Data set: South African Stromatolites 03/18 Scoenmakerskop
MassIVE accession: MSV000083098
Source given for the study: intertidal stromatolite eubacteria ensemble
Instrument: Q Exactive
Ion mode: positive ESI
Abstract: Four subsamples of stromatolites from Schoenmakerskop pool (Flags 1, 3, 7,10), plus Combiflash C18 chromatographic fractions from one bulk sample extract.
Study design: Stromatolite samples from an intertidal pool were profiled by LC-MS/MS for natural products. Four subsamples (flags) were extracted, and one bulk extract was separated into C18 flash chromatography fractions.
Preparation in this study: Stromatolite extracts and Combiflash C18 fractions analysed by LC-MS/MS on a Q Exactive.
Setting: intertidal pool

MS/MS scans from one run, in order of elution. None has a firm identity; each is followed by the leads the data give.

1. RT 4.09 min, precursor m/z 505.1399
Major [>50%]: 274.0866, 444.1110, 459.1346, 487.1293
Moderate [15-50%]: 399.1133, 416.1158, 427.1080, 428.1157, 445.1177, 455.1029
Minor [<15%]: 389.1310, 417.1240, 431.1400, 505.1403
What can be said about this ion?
Ion C30H21N2O6+, likely [M+H]+ of C30H20N2O6; structure open. (p = 0.80).
Peaks:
- 505.1403 C30H21N2O6+ precursor
- 487.1293 C30H19N2O5+ (loss of H2O)
- 459.1346 C29H19N2O4+ (loss of CH2O2)
- 455.1029 C29H15N2O4+ (loss of CH6O2)
- 445.1177 C28H17N2O4+ (loss of C2H4O2)
- 444.1110 C28H16N2O4+•
- 431.1400 C28H19N2O3+ (loss of C2H2O3)
- 428.1157 C28H16N2O3+•
- 427.1080 C28H15N2O3+ (loss of C2H6O3)
- 417.1240 C27H17N2O3+ (loss of C3H4O3)
- 416.1158 C27H16N2O3+•
- 399.1133 C27H15N2O2+ (loss of C3H6O4)
- 274.0866 C18H12NO2+

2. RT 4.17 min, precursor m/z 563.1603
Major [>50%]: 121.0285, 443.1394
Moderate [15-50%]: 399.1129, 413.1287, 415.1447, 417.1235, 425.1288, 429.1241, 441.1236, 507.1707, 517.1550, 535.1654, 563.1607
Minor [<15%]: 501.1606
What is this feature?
Tentative composition C36H23N2O5+. (p = 0.70).
Peaks:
- 563.1607 C36H23N2O5+ precursor
- 535.1654 C35H23N2O4+ (loss of CO)
- 517.1550 C35H21N2O3+ (loss of CH2O2)
- 507.1707 C34H23N2O3+ (loss of C2O2)
- 501.1606 C35H21N2O2+ (loss of CH2O3)
- 443.1394 C29H19N2O3+ (loss of C7H4O2)
- 441.1236 C29H17N2O3+ (loss of C7H6O2)
- 429.1241 C28H17N2O3+ (loss of C8H6O2)
- 425.1288 C29H17N2O2+ (loss of C7H6O3)
- 417.1235 C27H17N2O3+ (loss of C9H6O2)
- 415.1447 C28H19N2O2+ (loss of C8H4O3)
- 413.1287 C28H17N2O2+ (loss of C8H6O3)
- 399.1129 C27H15N2O2+ (loss of C9H8O3)
- 121.0285 C7H5O2+

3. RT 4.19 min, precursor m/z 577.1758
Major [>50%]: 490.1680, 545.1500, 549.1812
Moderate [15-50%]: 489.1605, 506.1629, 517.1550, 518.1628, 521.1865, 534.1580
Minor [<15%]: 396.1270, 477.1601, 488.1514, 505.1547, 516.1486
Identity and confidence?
Tentative composition C37H25N2O5+. (p = 0.52).
Peaks:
- 549.1812 C36H25N2O4+ (loss of CO)
- 545.1500 C36H21N2O4+ (loss of CH4O)
- 534.1580 C35H22N2O4+•
- 521.1865 C35H25N2O3+ (loss of C2O2)
- 518.1628 C35H22N2O3+•
- 517.1550 C35H21N2O3+ (loss of C2H4O2)
- 506.1629 C34H22N2O3+•
- 505.1547 C34H21N2O3+ (loss of C3H4O2)
- 490.1680 C34H22N2O2+•
- 489.1605 C34H21N2O2+ (loss of C3H4O3)
- 488.1514 C31H22NO5+ (loss of C6H3N)
- 477.1601 C33H21N2O2+ (loss of C4H4O3)

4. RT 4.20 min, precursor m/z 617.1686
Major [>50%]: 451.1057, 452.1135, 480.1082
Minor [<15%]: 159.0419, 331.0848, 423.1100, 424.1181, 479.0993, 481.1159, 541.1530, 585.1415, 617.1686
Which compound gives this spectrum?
Ion C37H26N2NaO6+, likely [M+Na]+ of C37H26N2O6; structure open. (p = 0.76).
Ranked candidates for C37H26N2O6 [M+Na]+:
- COC(c1ccc(O)cc1)C1(O)C(=O)C(=C2C(=O)C(=Cc3ccc(O)cc3)c3[nH]c4ccccc4c32)c2c1[nH]c1ccccc21 (in silico): 0.14
- COC1(C(O)c2ccc(O)cc2)C(=O)C(=C2C(=O)C(=Cc3ccc(O)cc3)c3[nH]c4ccccc4c32)c2c1[nH]c1ccccc21 (in silico): 0.03
- not listed: 0.83
Peaks:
- 617.1686 C37H26N2NaO6+ precursor
- 585.1415 C36H22N2NaO5+ (loss of CH4O)
- 541.1530 C35H22N2NaO3+ (loss of C2H4O3)
- 481.1159 C29H18N2NaO4+ (loss of C8H8O2)
- 480.1082 C29H17N2NaO4+•
- 452.1135 C27H18NO6+ (loss of C10H8NNa)
- 451.1057 C28H16N2NaO3+ (loss of C9H10O3)
- 423.1100 C27H16N2NaO2+ (loss of C10H10O4)
- 159.0419 C8H8NaO2+

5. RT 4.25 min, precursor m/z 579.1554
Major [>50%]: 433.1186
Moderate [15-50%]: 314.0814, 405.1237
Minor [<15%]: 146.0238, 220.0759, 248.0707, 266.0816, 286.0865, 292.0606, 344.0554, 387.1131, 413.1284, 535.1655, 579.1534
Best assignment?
Tentative composition C36H23N2O6+. (p = 0.73).
Peaks:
- 579.1534 C36H23N2O6+ precursor
- 535.1655 C35H23N2O4+ (loss of CO2)
- 433.1186 C27H17N2O4+ (loss of C9H6O2)
- 413.1284 C28H17N2O2+ (loss of C8H6O4)
- 405.1237 C26H17N2O3+ (loss of C10H6O3)
- 387.1131 C26H15N2O2+ (loss of C10H8O4)
- 314.0814 C20H12NO3+
- 266.0816 C16H12NO3+

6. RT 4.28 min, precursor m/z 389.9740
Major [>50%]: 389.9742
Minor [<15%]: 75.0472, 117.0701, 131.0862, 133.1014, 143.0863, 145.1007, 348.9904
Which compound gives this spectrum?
Ion formula C18H10BrNNaO3+; adduct and structure open. This ion alone may not settle the call.

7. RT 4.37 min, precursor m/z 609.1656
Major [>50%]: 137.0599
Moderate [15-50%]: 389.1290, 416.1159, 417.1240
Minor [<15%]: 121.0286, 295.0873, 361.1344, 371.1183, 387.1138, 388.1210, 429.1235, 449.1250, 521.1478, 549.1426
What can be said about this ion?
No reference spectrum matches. Ranked ion formulas (unconfirmed): C29H29N4O9S+ 0.11.

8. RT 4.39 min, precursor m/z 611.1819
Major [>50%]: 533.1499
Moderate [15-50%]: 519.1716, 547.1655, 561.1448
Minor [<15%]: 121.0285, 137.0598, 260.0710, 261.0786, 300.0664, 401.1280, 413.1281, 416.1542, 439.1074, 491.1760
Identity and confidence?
Tentative composition C37H27N2O7+. This ion alone may not settle the call. (p = 0.75).
Peaks:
- 561.1448 C36H21N2O5+ (loss of CH6O2)
- 547.1655 C36H23N2O4+ (loss of CH2O2 + H2O)
- 533.1499 C35H21N2O4+ (loss of C2H6O3)
- 519.1716 C35H23N2O3+ (loss of C2H4O4)
- 491.1760 C34H23N2O2+ (loss of C3H4O5)
- 439.1074 C29H15N2O3+ (loss of C8H12O4)
- 413.1281 C28H17N2O2+ (loss of C9H10O5)
- 401.1280 C27H17N2O2+
- 300.0664 C19H10NO3+
- 260.0710 C17H10NO2+
- 137.0598 C8H9O2+
- 121.0285 C7H5O2+

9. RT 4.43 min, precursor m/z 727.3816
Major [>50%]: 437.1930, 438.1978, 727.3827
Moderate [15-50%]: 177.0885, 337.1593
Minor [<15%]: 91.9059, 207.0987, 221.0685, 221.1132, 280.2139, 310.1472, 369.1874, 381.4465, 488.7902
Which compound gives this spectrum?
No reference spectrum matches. Ranked ion formulas (unconfirmed): C34H60N2NaO11S+ 0.33.

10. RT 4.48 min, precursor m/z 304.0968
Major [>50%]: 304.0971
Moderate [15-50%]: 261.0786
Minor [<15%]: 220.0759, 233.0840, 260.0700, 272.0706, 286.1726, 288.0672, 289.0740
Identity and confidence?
Ion C19H14NO3+, likely [M+H]+ of C19H13NO3; structure open. (p = 0.88).
Ranked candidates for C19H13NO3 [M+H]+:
- 8-(1H-indol-3-yl)-2-methoxynaphthalene-1,4-dione, COC1=CC(=O)c2cccc(-c3c[nH]c4ccccc34)c2C1=O: 0.30
- not listed: 0.70
Peaks:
- 304.0971 C19H14NO3+ precursor
- 289.0740 C18H11NO3+•
- 272.0706 C18H10NO2+ (loss of CH4O)
- 261.0786 C17H11NO2+•
- 260.0700 C17H10NO2+ (loss of C2H4O)
- 233.0840 C16H11NO+•

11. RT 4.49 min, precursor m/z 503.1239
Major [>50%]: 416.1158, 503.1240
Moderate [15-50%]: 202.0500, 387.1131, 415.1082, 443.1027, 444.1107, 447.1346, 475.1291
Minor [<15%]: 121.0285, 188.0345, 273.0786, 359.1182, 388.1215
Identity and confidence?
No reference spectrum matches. Ranked ion formulas (unconfirmed): C30H19N2O6+ 0.29. Losses from the precursor: CO to 475.1291, C2H4O2 to 443.1027.

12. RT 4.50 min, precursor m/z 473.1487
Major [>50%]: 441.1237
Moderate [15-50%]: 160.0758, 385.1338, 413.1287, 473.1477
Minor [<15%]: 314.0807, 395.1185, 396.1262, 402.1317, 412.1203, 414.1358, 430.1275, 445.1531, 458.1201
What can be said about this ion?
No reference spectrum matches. No formula scored well. Losses from the precursor: CH4O to 441.1237, C2H4O2 to 413.1287.

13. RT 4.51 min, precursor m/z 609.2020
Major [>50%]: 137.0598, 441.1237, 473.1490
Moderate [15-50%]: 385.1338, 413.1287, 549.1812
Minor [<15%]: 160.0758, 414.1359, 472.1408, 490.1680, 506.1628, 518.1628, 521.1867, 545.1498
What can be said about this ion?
Tentatively COC(c1ccc(O)cc1)C1(OC)C(=O)C(=C2C(=O)C(=Cc3ccc(O)cc3)c3[nH]c4ccccc4c32)c2c1[nH]c1ccccc21 or a related isomer (C38H28N2O6, [M+H]+). (p = 0.51).
Ranked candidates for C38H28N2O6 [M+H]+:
- COC(c1ccc(O)cc1)C1(OC)C(=O)C(=C2C(=O)C(=Cc3ccc(O)cc3)c3[nH]c4ccccc4c32)c2c1[nH]c1ccccc21: 0.41
- not listed: 0.59
Peaks:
- 549.1812 C36H25N2O4+ (loss of C2H4O2)
- 545.1498 C36H21N2O4+ (loss of C2H8O2)
- 521.1867 C35H25N2O3+ (loss of C3H4O3)
- 490.1680 C34H22N2O2+•
- 473.1490 C30H21N2O4+ (loss of C8H8O2)
- 441.1237 C29H17N2O3+ (loss of C9H12O3)
- 413.1287 C28H17N2O2+ (loss of C10H12O4)
- 385.1338 C27H17N2O+
- 160.0758 C10H10NO+
- 137.0598 C8H9O2+

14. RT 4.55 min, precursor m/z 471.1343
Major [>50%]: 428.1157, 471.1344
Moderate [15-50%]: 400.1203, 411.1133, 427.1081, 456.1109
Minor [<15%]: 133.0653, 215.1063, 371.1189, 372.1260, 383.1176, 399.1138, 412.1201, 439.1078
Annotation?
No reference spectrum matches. Ranked ion formulas (unconfirmed): C17H27O15+ 0.63; C30H19N2O4+ 0.16; C21H29O8P2+ 0.09. The first would be C17H26O15 as [M+H]+. Under C17H27O15+: main product ions: 439.1078 C16H23O14+, 427.1081 C15H23O14+, 411.1133 C15H23O13+, 399.1138 C14H23O13+, 383.1176 C14H23O12+, 371.1189 C13H23O12+, 215.1063 C14H15O2+. Losses from the precursor: C2H4O2 to 411.1133.

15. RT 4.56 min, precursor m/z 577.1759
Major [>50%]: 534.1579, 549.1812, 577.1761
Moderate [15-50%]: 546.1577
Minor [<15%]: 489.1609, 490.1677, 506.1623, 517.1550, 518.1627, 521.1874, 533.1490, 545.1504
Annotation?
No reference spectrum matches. Ranked ion formulas (unconfirmed): C24H33O16+ 0.64. Under C24H33O16+: peaks explained: 549.1812 C23H33O15+, 545.1504 C23H29O15+, 533.1490 C22H29O15+, 517.1550 C22H29O14+. Losses from the precursor: CO to 549.1812, CH4O to 545.1504, C2H4O2 to 517.1550.

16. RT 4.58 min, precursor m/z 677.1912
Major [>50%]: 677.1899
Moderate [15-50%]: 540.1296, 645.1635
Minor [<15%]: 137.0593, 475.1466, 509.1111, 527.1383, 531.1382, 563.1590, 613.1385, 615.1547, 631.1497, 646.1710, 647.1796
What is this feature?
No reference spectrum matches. Ranked ion formulas (unconfirmed): C37H35NaO9P+ 0.13. Losses from the precursor: CH2O to 647.1796, CH4O to 645.1635, C2H6O to 631.1497.

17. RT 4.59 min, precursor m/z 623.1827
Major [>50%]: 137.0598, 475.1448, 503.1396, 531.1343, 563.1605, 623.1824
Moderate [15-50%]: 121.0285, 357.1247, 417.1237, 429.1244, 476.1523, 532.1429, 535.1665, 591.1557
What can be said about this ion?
Tentative composition C38H27N2O7+. (p = 0.63).
Peaks:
- 623.1824 C38H27N2O7+ precursor
- 591.1557 C37H23N2O6+ (loss of CH4O)
- 563.1605 C36H23N2O5+ (loss of C2H4O2)
- 535.1665 C35H23N2O4+ (loss of C3H4O3)
- 532.1429 C35H20N2O4+•
- 531.1343 C35H19N2O4+ (loss of C3H8O3)
- 503.1396 C34H19N2O3+ (loss of C4H8O4)
- 476.1523 C33H20N2O2+•
- 475.1448 C33H19N2O2+ (loss of C5H8O5)
- 429.1244 C28H17N2O3+ (loss of C10H10O4)
- 417.1237 C27H17N2O3+
- 357.1247 C22H17N2O3+
- 137.0598 C8H9O2+
- 121.0285 C7H5O2+

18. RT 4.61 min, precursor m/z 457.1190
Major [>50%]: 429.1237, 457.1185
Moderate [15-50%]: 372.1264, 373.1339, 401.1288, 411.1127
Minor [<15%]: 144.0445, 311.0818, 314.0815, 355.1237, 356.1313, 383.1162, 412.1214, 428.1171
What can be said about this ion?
Ion C29H17N2O4+, likely [M+H]+ of C29H16N2O4; structure open. (p = 0.81).
Peaks:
- 457.1185 C29H17N2O4+ precursor
- 429.1237 C28H17N2O3+ (loss of CO)
- 411.1127 C28H15N2O2+ (loss of CH2O2)
- 401.1288 C27H17N2O2+ (loss of C2O2)
- 373.1339 C26H17N2O+ (loss of C3O3)
- 372.1264 C26H16N2O+•
- 314.0815 C20H12NO3+ (loss of C9H5NO)
- 144.0445 C9H6NO+

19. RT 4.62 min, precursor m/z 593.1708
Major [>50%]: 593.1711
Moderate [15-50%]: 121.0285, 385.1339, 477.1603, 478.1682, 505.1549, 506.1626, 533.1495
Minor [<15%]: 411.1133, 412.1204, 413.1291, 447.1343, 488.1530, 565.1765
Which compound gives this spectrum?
Tentative composition C37H25N2O6+. A better scan would help confirm this. (p = 0.76).
Peaks:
- 593.1711 C37H25N2O6+ precursor
- 565.1765 C36H25N2O5+ (loss of CO)
- 533.1495 C35H21N2O4+ (loss of C2H4O2)
- 506.1626 C34H22N2O3+•
- 505.1549 C34H21N2O3+ (loss of C3H4O3)
- 488.1530 C34H20N2O2+•
- 478.1682 C33H22N2O2+•
- 477.1603 C33H21N2O2+ (loss of C4H4O4)
- 447.1343 C28H19N2O4+ (loss of C9H6O2)
- 413.1291 C28H17N2O2+ (loss of C9H8O4)
- 412.1204 C28H16N2O2+•
- 411.1133 C28H15N2O2+ (loss of C9H10O4)
- 385.1339 C27H17N2O+
- 121.0285 C7H5O2+

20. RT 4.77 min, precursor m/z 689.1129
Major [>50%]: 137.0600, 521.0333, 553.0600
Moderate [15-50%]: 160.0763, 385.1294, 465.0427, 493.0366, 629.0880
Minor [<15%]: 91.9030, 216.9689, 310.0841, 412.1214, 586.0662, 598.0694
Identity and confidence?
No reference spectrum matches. Ranked ion formulas (unconfirmed): C21H31N4O18P2+ 0.19. Fragments with one fitting formula: 137.0600 C8H9O2+.

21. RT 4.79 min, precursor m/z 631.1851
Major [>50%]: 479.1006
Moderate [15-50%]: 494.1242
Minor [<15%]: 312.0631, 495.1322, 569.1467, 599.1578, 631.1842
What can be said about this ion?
Ion C38H28N2NaO6+, likely [M+Na]+ of C38H28N2O6; structure open. This ion alone may not settle the call. (p = 0.87).
Peaks:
- 631.1842 C38H28N2NaO6+ precursor
- 599.1578 C37H24N2NaO5+ (loss of CH4O)
- 569.1467 C36H22N2NaO4+ (loss of C2H6O2)
- 495.1322 C30H20N2NaO4+ (loss of C8H8O2)
- 494.1242 C30H19N2NaO4+•
- 479.1006 C29H16N2NaO4+ (loss of C9H12O2)
- 312.0631 C18H11NNaO3+

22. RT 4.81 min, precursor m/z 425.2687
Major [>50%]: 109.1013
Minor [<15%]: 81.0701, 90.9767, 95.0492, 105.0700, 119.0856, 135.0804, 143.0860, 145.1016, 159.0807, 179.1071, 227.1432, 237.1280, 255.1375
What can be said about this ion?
Tentatively Apo-10a(2)-fucoxanthinal, CC(C=CC=O)=CC=CC=C(C)C=CC=C(C)C(=O)CC12OC1(C)CC(O)CC2(C)C or a related isomer (C27H36O4, [M+H]+). Likely class: Prenol lipids. (p = 0.51).
Ranked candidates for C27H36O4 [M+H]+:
- Apo-10a(2)-fucoxanthinal, CC(C=CC=O)=CC=CC=C(C)C=CC=C(C)C(=O)CC12OC1(C)CC(O)CC2(C)C: 0.40
- CC(C=CC=O)=CC=CC=C(C)C=CC=C(C)C(=O)CC(=O)C1(C)CC(O)CC1(C)C (in silico): 0.05
- not listed: 0.55
Peaks:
- 255.1375 C17H19O2+ (loss of C10H18O2)
- 237.1280 C17H17O+ (loss of C10H20O3)
- 227.1432 C16H19O+ (loss of C11H18O3)
- 179.1071 C11H15O2+
- 159.0807 C11H11O+
- 145.1016 C11H13+
- 143.0860 C11H11+
- 135.0804 C9H11O+
- 119.0856 C9H11+
- 109.1013 C8H13+
- 105.0700 C8H9+
- 95.0492 C6H7O+
- 81.0701 C6H9+

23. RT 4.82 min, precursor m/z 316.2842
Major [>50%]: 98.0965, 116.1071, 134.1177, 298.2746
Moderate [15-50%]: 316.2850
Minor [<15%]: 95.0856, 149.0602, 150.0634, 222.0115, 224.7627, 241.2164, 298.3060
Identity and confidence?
[M+H]+ of C18H37NO3; probably N,N-bis(2-hydroxypropyl)dodecanamide, CCCCCCCCCCCC(=O)N(CC(C)O)CC(C)O or a near isomer. Likely class: Fatty Acyls. (p = 0.76).
Ranked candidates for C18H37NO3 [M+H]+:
- N,N-bis(2-hydroxypropyl)dodecanamide, CCCCCCCCCCCC(=O)N(CC(C)O)CC(C)O: 0.76
- not listed: 0.24
Peaks:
- 316.2850 C18H38NO3+ precursor
- 298.2746 C18H36NO2+ (loss of H2O)
- 241.2164 C15H29O2+ (loss of C3H9NO)
- 134.1177 C6H16NO2+ (loss of C12H22O)
- 116.1071 C6H14NO+
- 98.0965 C6H12N+
- 95.0856 C7H11+

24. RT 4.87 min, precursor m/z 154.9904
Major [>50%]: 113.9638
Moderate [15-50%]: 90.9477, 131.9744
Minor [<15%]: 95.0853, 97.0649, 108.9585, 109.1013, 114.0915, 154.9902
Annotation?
Reads as iron adduct ion (FeC4H7N2O+). (p = 0.92)

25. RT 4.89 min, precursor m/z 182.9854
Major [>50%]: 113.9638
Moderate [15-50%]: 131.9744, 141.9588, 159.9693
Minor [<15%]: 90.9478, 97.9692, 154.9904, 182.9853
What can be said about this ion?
Reads as inorganic or metal-containing ion. (p = 0.80)

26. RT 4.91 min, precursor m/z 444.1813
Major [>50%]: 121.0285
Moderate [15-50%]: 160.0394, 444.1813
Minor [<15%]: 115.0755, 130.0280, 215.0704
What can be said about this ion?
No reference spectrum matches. Ranked ion formulas (unconfirmed): C27H26NO5+ 0.72. The first would be C27H25NO5 as [M+H]+. Under C27H26NO5+: fragment formulas: 215.0704 C13H11O3+, 160.0394 C9H6NO2+, 121.0285 C7H5O2+, 115.0755 C6H11O2+.

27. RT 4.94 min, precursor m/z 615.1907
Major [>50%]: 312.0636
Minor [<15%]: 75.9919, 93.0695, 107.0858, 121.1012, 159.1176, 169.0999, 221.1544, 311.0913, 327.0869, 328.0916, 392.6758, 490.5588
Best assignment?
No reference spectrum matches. Ranked ion formulas (unconfirmed): C25H36NaO16+ 0.57. The first would be C25H36O16 as [M+Na]+. Under C25H36NaO16+: fragments: 327.0869 C18H15O6+, 311.0913 C18H15O5+, 221.1544 C14H21O2+, 159.1176 C12H15+, 121.1012 C9H13+, 107.0858 C8H11+, 93.0695 C7H9+.

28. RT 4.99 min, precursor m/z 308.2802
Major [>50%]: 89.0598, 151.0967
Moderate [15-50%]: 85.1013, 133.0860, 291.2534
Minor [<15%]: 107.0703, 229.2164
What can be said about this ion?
Tentatively 2-[2-(2-decoxyethoxy)ethoxy]ethanol, CCCCCCCCCCOCCOCCOCCO or a related isomer (C16H34O4, [M+NH4]+). Likely class: Organooxygen compounds. (p = 0.56).
Ranked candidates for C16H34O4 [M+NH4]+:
- 2-[2-(2-decoxyethoxy)ethoxy]ethanol, CCCCCCCCCCOCCOCCOCCO: 0.56
- 2-[2-[2-(8-methylnonoxy)ethoxy]ethoxy]ethanol, CC(C)CCCCCCCOCCOCCOCCO: 0.11
- not listed: 0.33
Peaks:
- 291.2534 C16H35O4+ (loss of NH3)
- 151.0967 C6H15O4+ (loss of C10H23N)
- 107.0703 C4H11O3+
- 85.1013 C6H13+

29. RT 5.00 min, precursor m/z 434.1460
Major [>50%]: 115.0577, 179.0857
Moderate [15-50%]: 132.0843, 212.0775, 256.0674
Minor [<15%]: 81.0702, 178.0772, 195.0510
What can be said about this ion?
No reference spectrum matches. Ranked ion formulas (unconfirmed): C22H28NO4S2+ 0.84. The first would be C22H27NO4S2 as [M+H]+. Under C22H28NO4S2+: fragment formulas: 256.0674 C8H18NO4S2+, 212.0775 C7H18NO2S2+, 195.0510 C7H15O2S2+, 179.0857 C14H11+, 132.0843 C6H14NS+, 115.0577 C6H11S+, 81.0702 C6H9+.
